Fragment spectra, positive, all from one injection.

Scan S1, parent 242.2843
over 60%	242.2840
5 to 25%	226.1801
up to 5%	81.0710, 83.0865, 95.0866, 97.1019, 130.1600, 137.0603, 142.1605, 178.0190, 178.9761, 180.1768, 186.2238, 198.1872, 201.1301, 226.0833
Ion formula probably C16H36N+. Retention time: 4.8 min.

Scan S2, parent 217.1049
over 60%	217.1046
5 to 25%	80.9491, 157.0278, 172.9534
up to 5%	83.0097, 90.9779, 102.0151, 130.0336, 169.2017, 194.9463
Likely inorganic or metal-containing ion. Retention time: 4.8 min.

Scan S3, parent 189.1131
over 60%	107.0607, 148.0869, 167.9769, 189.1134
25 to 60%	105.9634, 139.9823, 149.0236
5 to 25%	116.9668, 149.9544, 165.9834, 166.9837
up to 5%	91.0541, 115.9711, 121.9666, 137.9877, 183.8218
Ion formula probably C10H13N4+. This spectrum alone may not be enough to confirm it. Retention time: 4.9 min.

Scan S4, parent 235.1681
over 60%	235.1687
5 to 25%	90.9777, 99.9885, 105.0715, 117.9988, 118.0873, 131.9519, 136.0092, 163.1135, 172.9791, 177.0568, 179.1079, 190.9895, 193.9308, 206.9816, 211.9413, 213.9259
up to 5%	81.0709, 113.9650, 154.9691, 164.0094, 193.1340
Ion formula probably C15H23O2+. This spectrum alone may not be enough to confirm it. Retention time: 4.9 min.

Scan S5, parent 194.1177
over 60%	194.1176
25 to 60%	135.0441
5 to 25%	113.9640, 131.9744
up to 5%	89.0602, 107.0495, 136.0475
Ion formula probably C11H16NO2+. Retention time: 4.9 min.
Annotated peaks: m/z 107.0495 C7H7O+ (loss of C4H9NO) | m/z 135.0441 C8H7O2+ (loss of C3H9N) | m/z 194.1176 C11H16NO2+ precursor
Possible structures for C11H16NO2 [M]+ (probability): (4-carboxyphenyl)methyl-trimethylazanium, C[N+](C)(C)Cc1ccc(C(=O)O)cc1, p=0.12 | none of these, p=0.88

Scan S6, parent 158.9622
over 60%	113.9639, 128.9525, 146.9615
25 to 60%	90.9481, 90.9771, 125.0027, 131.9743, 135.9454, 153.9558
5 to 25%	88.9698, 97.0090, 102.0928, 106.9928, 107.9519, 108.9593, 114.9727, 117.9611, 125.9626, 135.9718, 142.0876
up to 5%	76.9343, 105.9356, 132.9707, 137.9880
Likely inorganic or metal-containing ion. Retention time: 4.9 min.

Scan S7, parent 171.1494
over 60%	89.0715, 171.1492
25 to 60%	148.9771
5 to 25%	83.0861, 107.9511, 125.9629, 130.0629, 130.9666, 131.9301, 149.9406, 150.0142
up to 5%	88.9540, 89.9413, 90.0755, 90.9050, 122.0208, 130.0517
C9H19N2O+; most likely C9H18N2O as [M+H]+. No structure assigned. Retention time: 4.9 min.

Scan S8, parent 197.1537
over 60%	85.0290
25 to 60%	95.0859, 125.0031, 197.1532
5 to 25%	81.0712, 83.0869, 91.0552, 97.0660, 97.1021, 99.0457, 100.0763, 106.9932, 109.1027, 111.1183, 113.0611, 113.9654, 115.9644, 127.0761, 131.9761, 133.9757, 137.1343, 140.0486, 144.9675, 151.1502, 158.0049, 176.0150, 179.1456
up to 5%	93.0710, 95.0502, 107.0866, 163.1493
The ion is C12H21O2+. A better scan would help confirm this. Retention time: 4.9 min.

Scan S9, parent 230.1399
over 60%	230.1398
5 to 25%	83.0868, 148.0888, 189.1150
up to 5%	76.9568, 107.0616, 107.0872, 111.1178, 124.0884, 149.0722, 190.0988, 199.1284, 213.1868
The ion is C12H16N5+. A better scan would help confirm this. Retention time: 4.9 min.

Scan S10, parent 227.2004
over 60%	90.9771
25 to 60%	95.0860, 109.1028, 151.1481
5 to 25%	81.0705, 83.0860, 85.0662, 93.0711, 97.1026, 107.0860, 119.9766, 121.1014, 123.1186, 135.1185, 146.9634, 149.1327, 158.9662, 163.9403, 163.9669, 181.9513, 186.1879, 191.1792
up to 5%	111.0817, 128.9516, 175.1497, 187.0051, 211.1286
The ion is C14H27O2+. A better scan would help confirm this. Some main peaks are unassigned, so the spectrum may be mixed. Retention time: 4.9 min.

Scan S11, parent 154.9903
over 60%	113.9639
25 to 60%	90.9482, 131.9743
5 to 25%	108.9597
Likely inorganic or metal-containing ion. Retention time: 4.9 min.

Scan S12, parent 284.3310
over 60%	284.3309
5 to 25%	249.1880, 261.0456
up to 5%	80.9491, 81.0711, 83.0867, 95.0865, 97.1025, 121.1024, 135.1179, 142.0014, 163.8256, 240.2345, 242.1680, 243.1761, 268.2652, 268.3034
Unassigned. Retention time: 4.9 min.

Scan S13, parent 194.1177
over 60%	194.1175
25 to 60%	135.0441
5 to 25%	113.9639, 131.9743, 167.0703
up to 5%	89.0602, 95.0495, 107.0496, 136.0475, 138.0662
Ion formula probably C11H16NO2+. Retention time: 5.0 min.
Annotated peaks: m/z 95.0495 C6H7O+ (loss of C5H9NO) | m/z 107.0496 C7H7O+ (loss of C4H9NO) | m/z 135.0441 C8H7O2+ (loss of C3H9N) | m/z 194.1175 C11H16NO2+ precursor

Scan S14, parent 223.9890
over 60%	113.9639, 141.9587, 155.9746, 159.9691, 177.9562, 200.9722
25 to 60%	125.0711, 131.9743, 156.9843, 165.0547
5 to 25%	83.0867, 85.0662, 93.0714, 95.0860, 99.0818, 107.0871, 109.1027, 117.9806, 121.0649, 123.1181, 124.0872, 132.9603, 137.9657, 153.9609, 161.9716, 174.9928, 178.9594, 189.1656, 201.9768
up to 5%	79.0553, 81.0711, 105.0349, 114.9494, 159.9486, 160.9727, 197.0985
Likely inorganic or metal-containing ion. Retention time: 5.0 min.

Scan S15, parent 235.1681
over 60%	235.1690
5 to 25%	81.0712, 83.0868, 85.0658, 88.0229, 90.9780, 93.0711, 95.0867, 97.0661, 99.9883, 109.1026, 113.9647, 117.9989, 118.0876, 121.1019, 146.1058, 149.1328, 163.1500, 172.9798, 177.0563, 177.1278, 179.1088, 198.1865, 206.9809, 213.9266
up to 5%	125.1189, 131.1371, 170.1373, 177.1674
Ion formula probably C15H23O2+. A better scan would help confirm this. Retention time: 5.0 min.

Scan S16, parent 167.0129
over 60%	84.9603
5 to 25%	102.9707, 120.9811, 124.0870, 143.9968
Likely inorganic or metal-containing ion. Retention time: 5.0 min.

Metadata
Source: Homo sapiens
Acquired on: Q Exactive
Preparation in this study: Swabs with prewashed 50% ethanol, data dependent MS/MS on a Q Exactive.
Extract: 50% ethanol swab
Material: skin or object surface swab
Data set: MS Group 4 Person 4.1 through 4.4
